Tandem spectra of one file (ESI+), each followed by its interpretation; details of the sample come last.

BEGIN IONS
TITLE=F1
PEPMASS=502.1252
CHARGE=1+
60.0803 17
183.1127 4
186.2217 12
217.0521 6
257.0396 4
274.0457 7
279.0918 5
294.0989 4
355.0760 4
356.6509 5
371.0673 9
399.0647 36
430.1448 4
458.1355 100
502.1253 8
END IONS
Losses from the precursor: CO2 to 458.1355. Small ions: 60.0803 C3H10N+. Formula candidates: C17H30NO12P2+ (score 0.15, explains 93%); C17H29NO14P+ (score 0.09, explains 93%). RT = 0.7 min

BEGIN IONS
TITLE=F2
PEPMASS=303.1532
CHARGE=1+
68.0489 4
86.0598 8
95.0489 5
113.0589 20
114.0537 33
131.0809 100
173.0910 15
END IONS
Tentatively CC(=O)NC(CCCN(O)C(=O)C=C(C)CCO)C(=O)O (C13H22N2O6, [M+H]+). RT = 0.7 min.
Peaks: 68.0489: C4H6N+; 86.0598: C4H8NO+; 95.0489: C6H7O+; 113.0589: C6H9O2+; 114.0537: C5H8NO2+; 131.0809: C5H11N2O2+; 173.0910: C7H13N2O3+
Structure candidates for C13H22N2O6 [M+H]+, most likely first: CC(=O)NC(CCCN(O)C(=O)C=C(C)CCO)C(=O)O 0.68; other 0.32

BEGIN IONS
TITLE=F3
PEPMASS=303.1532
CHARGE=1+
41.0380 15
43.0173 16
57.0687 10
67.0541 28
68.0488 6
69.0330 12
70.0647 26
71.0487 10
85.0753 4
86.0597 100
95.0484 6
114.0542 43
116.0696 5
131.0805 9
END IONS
Tentatively CC(=O)NC(CCCN(O)C(=O)C=C(C)CCO)C(=O)O (C13H22N2O6, [M+H]+). A better scan would help confirm this. RT = 0.7 min.
Peaks: 41.0380: C3H5+; 43.0173: C2H3O+; 57.0687: C4H9+; 67.0541: C5H7+; 68.0488: C4H6N+; 69.0330: C4H5O+; 70.0647: C4H8N+; 71.0487: C4H7O+; 85.0753: C4H9N2+; 86.0597: C4H8NO+; 95.0484: C6H7O+; 114.0542: C5H8NO2+; 116.0696: C5H10NO2+; 131.0805: C5H11N2O2+
Structure candidates for C13H22N2O6 [M+H]+, most likely first: CC(=O)NC(CCCN(O)C(=O)C=C(C)CCO)C(=O)O 0.62; other 0.38

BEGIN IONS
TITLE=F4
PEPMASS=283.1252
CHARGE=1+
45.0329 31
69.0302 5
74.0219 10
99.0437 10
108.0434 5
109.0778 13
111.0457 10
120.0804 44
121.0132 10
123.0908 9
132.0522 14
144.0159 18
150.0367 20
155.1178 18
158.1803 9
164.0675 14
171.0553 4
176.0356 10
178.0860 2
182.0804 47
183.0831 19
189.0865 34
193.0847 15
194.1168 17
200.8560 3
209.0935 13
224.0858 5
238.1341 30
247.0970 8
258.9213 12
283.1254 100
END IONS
Ion C11H20N2NaO5+, likely [M+Na]+ of C11H20N2O5; structure open. This ion alone may not settle the call. RT = 0.7 min.
Peaks: 45.0329: C2H5O+; 69.0302: C2H6NaO+; 74.0219: C2H4NO2+; 99.0437: C5H7O2+; 120.0804: C8H10N+; 121.0132: C3H5O5+; 155.1178: C8H15N2O+; 164.0675: C7H11NNaO2+; 178.0860: C10H12NO2+; 209.0935: C10H13N2O3+; 283.1254: C11H20N2NaO5+ precursor

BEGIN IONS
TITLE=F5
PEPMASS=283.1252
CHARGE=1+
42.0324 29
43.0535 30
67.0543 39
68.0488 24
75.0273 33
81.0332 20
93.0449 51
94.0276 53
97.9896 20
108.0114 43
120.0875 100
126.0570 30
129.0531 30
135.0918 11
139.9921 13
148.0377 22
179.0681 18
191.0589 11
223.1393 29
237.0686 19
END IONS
Ion C11H20N2NaO5+, likely [M+Na]+ of C11H20N2O5; structure open. This ion alone may not settle the call. RT = 0.7 min.
Peaks: 42.0324: C2H4N+; 43.0535: C3H7+; 67.0543: C5H7+; 81.0332: C5H5O+; 93.0449: C5H5N2+; 135.0918: C8H11N2+

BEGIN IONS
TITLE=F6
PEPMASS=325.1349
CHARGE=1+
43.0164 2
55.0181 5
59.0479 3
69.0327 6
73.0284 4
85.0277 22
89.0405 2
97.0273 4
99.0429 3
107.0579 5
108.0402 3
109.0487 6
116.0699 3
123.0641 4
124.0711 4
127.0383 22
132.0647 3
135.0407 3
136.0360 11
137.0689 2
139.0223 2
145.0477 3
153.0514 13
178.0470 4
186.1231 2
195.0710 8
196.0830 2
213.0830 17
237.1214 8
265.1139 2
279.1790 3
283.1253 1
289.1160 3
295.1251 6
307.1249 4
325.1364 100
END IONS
Tentatively CC(=O)NC(CCCN(O)C(=O)C=C(C)CCO)C(=O)O (C13H22N2O6, [M+Na]+). A better scan would help confirm this. RT = 0.7 min.
Peaks: 43.0164: C2H3O+; 55.0181: C3H3O+; 59.0479: C3H7O+; 73.0284: C3H5O2+; 107.0579: C4H8N2Na+; 108.0402: C4H7NNaO+; 109.0487: C3H9O4+; 116.0699: C5H10NO2+; 123.0641: C4H11O4+; 124.0711: C5H11NNaO+; 127.0383: C6H7O3+; 132.0647: C5H10NO3+; 136.0360: C5H7NNaO2+; 139.0223: C3H7O6+; 178.0470: C7H9NNaO3+; 186.1231: C11H17NNa+; 213.0830: C7H14N2NaO4+; 265.1139: C11H18N2NaO4+; 283.1253: C11H20N2NaO5+; 295.1251: C12H20N2NaO5+; 307.1249: C13H20N2NaO5+; 325.1364: C13H22N2NaO6+ precursor
Structure candidates for C13H22N2O6 [M+Na]+, most likely first: CC(=O)NC(CCCN(O)C(=O)C=C(C)CCO)C(=O)O 0.66; other 0.34

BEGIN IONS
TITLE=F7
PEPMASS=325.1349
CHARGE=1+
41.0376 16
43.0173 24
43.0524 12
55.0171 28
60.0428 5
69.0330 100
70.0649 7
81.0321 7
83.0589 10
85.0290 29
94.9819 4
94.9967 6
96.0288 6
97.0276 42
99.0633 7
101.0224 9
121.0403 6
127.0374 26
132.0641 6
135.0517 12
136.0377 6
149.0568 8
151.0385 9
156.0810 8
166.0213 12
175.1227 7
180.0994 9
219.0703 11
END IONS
Tentatively CC(=O)NC(CCCN(O)C(=O)C=C(C)CCO)C(=O)O (C13H22N2O6, [M+Na]+). A better scan would help confirm this. RT = 0.7 min.
Peaks: 41.0376: C3H5+; 43.0173: C2H3O+; 43.0524: C3H7+; 60.0428: C2H6NO+; 69.0330: C4H5O+; 70.0649: C4H8N+; 85.0290: C4H5O2+; 94.9967: CH3O5+; 96.0288: CH6NO4+; 121.0403: C6H5N2O+; 132.0641: C5H10NO3+; 135.0517: C5H8N2NaO+; 151.0385: C8H7O3+; 156.0810: C11H10N+; 175.1227: C11H15N2+
Structure candidates for C13H22N2O6 [M+Na]+, most likely first: CC(=O)NC(CCCN(O)C(=O)C=C(C)CCO)C(=O)O 0.69; other 0.31

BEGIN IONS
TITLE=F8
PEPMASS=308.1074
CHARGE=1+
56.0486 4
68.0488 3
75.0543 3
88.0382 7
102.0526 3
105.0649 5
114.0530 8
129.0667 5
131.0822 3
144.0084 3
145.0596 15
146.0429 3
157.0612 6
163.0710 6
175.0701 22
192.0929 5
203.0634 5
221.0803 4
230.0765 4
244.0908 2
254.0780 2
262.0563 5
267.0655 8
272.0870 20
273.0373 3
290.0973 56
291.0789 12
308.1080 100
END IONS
Likely Aspergillomarasmine A, NC(CNC(CNC(CC(=O)O)C(=O)O)C(=O)O)C(=O)O (C10H17N3O8, [M+H]+). RT = 0.7 min.
Peaks: 56.0486: C3H6N+; 68.0488: C4H6N+; 75.0543: C2H7N2O+; 88.0382: C3H6NO2+; 105.0649: C3H9N2O2+; 114.0530: C5H8NO2+; 129.0667: C5H9N2O2+; 131.0822: C5H11N2O2+; 145.0596: C5H9N2O3+; 146.0429: C5H8NO4+ (piece *CNC(CC(=O)O)C(=O)O); 157.0612: C6H9N2O3+; 163.0710: C5H11N2O4+ (piece *C(NCC(N)C(=O)O)C(=O)O); 175.0701: C6H11N2O4+ (piece *CC(NCC(N)C(=O)O)C(=O)O); 203.0634: C7H11N2O5+; 230.0765: C8H12N3O5+; 244.0908: C9H14N3O5+; 254.0780: C10H12N3O5+; 262.0563: C9H12NO8+; 272.0870: C10H14N3O6+; 290.0973: C10H16N3O7+; 291.0789: C10H15N2O8+; 308.1080: C10H18N3O8+ precursor
Structure candidates for C10H17N3O8 [M+H]+, most likely first: Aspergillomarasmine A, NC(CNC(CNC(CC(=O)O)C(=O)O)C(=O)O)C(=O)O 0.70; other 0.30

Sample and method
Species: Penicillium atrosanguineum
Instrument: 6545 Q-TOF LC/MS
Sample metadata: time: 11 days; medium: YES; genotype: wild type; extract: methanol 1:1; strain: 34669
Data set: Phoenicin switch: Penicillium atrosanguineum on various growth media dataset 2
Tags: Penicillium, phoenicin
